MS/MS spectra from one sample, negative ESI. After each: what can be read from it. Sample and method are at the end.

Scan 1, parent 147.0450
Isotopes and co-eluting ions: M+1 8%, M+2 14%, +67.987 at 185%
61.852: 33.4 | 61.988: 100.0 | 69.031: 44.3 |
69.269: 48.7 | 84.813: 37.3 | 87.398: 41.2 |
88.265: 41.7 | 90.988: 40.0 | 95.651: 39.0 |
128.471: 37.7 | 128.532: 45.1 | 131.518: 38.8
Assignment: Ion formula probably C9H7O2-. Possibly formed in the source. Much of the strong signal is not assigned to this ion. RT 274 s. CE 35.

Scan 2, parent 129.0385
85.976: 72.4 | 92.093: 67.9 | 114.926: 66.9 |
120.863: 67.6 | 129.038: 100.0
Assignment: The ion is C5H6NO3-. The selected precursor is its M+1 isotope peak. The spectrum may be mixed. RT 276 s. CE 35.

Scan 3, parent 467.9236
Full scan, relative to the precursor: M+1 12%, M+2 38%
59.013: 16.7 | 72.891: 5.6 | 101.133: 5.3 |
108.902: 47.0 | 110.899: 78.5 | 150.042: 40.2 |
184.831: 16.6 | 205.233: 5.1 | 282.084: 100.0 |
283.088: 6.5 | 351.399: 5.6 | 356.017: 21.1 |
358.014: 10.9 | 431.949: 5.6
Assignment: No confident formula. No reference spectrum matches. RT 286 s. CE 35.

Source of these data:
Sample origin: Vibrio cholerae
MS platform: Thermo Fusion Orbitrap
Sample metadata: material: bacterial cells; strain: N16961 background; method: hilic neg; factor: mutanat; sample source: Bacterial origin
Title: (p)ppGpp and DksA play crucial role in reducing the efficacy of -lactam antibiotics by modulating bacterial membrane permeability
